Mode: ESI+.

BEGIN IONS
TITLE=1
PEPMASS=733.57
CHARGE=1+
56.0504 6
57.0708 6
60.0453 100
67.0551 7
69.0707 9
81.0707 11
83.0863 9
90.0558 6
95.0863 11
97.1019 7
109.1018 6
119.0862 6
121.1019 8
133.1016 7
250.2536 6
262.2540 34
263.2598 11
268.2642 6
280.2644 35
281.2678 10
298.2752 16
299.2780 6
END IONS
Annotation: Small ions: 95.0863 C7H11+, 81.0707 C6H9+, 60.0453 C2H6NO+. Retention 8.6 min.

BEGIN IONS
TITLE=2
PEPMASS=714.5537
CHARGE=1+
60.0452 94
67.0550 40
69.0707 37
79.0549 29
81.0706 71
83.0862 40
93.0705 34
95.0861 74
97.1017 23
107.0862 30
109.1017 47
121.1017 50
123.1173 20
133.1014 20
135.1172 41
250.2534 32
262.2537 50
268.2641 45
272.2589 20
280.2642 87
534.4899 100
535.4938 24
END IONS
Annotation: Small ions: 95.0861 C7H11+, 81.0706 C6H9+, 60.0452 C2H6NO+. Retention 8.6 min.

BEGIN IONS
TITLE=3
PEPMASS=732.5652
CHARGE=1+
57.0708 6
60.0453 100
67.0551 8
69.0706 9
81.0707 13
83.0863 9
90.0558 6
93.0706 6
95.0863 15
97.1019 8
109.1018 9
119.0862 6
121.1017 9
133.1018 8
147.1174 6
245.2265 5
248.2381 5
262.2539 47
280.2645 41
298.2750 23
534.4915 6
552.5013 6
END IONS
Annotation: Small ions: 95.0863 C7H11+, 81.0707 C6H9+, 60.0453 C2H6NO+. Retention 8.7 min.

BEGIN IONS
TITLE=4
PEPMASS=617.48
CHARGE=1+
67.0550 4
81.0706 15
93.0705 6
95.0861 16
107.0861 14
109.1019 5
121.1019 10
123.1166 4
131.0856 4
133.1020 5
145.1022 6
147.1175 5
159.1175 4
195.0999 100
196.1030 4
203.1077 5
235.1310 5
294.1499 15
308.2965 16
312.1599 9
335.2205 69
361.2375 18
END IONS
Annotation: Small ions: 107.0861 C8H11+, 95.0861 C7H11+, 81.0706 C6H9+. Retention 8.7 min.

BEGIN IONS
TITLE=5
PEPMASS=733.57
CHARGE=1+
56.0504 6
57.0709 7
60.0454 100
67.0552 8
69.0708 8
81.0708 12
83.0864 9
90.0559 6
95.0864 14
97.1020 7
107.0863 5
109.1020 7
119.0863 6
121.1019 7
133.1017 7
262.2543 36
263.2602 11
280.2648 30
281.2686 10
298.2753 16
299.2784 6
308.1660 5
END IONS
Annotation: Small ions: 95.0864 C7H11+, 83.0864 C6H11+, 81.0708 C6H9+. Retention 8.7 min.

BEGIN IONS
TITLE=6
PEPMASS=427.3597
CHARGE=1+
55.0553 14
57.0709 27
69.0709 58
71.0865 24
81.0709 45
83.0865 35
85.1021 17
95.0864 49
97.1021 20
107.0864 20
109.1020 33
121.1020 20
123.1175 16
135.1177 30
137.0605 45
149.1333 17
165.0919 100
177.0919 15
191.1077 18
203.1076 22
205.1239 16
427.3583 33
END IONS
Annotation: Small ions: 165.0919 C10H13O2+, 95.0864 C7H11+, 69.0709 C5H9+. Retention 8.7 min.

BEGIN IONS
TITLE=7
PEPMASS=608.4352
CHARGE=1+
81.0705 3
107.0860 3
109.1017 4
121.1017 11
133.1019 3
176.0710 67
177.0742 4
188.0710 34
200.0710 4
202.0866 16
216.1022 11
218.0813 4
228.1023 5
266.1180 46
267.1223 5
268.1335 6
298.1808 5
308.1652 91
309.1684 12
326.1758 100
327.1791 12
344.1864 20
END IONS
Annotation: Unassigned. Retention 8.7 min.

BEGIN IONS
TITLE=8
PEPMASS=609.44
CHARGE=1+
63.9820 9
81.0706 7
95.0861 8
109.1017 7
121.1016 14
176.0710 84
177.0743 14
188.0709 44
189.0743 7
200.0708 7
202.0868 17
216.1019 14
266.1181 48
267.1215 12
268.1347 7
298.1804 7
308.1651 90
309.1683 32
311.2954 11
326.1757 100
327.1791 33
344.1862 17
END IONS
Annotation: Small ions: 109.1017 C8H13+, 95.0861 C7H11+, 81.0706 C6H9+. Retention 8.7 min.

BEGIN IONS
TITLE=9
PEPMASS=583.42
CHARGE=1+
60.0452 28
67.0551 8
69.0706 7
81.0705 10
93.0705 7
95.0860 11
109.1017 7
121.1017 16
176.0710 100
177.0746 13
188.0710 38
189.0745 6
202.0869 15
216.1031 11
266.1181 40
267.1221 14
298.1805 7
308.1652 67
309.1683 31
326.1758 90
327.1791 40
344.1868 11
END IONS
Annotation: Ion C36H56NO5+, likely [M+H]+ of C36H55NO5; structure open. What was isolated is the M+1 isotope of that ion. Confidence 0.78. Retention 8.7 min.

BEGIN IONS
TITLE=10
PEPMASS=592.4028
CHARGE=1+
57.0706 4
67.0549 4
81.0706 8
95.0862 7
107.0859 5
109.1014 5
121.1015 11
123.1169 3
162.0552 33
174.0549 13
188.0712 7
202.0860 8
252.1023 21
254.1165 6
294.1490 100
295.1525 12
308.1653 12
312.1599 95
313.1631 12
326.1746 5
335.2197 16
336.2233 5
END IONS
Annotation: Small ions: 95.0862 C7H11+, 81.0706 C6H9+. Retention 8.7 min.

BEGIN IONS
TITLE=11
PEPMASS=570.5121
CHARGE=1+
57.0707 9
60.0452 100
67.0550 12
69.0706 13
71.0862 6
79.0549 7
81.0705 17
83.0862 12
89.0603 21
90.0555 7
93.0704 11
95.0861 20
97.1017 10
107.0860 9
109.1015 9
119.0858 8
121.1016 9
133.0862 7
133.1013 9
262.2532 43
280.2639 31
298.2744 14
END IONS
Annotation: Small ions: 95.0861 C7H11+, 89.0603 C4H9O2+, 60.0452 C2H6NO+. Retention 8.7 min.

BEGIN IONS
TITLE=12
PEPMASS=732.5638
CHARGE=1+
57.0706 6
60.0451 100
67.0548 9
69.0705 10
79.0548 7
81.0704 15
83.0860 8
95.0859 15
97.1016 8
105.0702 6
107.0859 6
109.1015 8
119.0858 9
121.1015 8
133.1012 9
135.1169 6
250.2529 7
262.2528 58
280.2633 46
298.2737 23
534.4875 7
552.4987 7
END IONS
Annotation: Small ions: 95.0859 C7H11+, 81.0704 C6H9+, 60.0451 C2H6NO+. Retention 8.7 min.

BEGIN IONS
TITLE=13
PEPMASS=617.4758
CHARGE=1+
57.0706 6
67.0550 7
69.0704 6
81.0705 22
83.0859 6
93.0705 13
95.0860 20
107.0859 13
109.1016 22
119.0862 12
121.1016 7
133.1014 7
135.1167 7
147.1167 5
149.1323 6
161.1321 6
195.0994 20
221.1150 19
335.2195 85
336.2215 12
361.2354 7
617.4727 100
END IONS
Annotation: Small ions: 109.1016 C8H13+, 95.0860 C7H11+, 81.0705 C6H9+. Retention 8.7 min.

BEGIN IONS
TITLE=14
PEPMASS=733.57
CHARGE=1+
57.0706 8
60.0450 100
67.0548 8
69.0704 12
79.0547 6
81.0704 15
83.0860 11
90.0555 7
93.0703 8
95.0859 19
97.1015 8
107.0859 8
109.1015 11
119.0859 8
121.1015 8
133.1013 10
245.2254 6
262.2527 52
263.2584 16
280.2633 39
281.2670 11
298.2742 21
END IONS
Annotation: Small ions: 95.0859 C7H11+, 81.0704 C6H9+, 60.0450 C2H6NO+. Retention 8.8 min.

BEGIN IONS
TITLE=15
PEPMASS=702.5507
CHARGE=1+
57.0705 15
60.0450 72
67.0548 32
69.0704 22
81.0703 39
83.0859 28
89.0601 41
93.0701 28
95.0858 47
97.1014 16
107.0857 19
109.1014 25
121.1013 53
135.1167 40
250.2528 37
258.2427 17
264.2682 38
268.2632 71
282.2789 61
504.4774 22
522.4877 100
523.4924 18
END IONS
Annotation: Small ions: 95.0858 C7H11+, 89.0601 C4H9O2+, 60.0450 C2H6NO+. Retention 8.8 min.

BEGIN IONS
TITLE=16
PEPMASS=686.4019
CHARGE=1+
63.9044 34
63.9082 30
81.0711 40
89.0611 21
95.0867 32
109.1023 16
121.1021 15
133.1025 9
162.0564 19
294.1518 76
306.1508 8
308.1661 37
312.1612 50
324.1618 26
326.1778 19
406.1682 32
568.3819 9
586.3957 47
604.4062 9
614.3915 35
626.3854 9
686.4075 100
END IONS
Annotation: Small ions: 109.1023 C8H13+. Retention 8.8 min.

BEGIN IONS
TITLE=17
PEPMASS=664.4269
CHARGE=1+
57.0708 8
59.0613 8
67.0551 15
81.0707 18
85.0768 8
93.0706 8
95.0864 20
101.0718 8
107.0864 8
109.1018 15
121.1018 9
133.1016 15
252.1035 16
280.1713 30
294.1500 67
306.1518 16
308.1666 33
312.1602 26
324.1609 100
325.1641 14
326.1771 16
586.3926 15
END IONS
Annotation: Small ions: 109.1018 C8H13+, 95.0864 C7H11+, 81.0707 C6H9+. Retention 8.8 min.

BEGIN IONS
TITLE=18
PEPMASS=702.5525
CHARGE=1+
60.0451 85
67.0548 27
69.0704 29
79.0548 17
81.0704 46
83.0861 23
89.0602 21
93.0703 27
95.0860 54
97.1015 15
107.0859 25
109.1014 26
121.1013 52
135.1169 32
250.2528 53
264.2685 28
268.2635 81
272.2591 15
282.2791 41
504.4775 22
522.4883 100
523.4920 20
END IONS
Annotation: Small ions: 95.0860 C7H11+, 81.0704 C6H9+, 60.0451 C2H6NO+. Retention 8.9 min.

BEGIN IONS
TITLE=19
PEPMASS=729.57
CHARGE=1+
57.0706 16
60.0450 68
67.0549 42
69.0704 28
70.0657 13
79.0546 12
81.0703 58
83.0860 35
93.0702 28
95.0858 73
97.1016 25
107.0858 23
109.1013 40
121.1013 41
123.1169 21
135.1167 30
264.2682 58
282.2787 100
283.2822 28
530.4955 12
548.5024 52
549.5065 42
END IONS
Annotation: Small ions: 95.0858 C7H11+, 81.0703 C6H9+, 60.0450 C2H6NO+. Retention 8.9 min.

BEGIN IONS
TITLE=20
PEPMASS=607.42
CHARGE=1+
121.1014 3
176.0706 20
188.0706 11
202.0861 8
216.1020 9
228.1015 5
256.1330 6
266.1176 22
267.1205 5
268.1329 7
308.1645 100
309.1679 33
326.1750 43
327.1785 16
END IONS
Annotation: The ion is C38H56NO5+. What was isolated is the M+1 isotope of that ion. Confidence 0.90. Retention 8.9 min.

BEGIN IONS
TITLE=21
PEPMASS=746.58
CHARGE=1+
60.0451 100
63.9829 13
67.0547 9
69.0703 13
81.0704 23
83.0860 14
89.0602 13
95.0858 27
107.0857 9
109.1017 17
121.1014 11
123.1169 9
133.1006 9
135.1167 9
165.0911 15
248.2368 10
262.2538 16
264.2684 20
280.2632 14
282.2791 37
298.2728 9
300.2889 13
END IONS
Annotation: Small ions: 95.0858 C7H11+, 81.0704 C6H9+, 60.0451 C2H6NO+. Retention 8.9 min.

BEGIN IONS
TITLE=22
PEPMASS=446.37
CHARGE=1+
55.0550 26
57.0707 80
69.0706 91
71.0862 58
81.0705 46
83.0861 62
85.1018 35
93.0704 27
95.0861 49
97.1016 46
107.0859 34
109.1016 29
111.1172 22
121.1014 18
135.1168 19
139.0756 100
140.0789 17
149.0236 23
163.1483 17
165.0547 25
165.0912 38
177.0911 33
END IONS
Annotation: Small ions: 83.0861 C6H11+, 69.0706 C5H9+, 57.0707 C4H9+. Retention 8.9 min.

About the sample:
Organism: Euphorbiaceae
Acquired on: Q-Exactive Plus
Preparation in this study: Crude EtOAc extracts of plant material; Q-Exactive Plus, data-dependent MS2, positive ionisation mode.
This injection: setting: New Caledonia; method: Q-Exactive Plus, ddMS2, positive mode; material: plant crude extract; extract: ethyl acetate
Dataset: New Caledonian Euphorbiaceae part1
MassIVE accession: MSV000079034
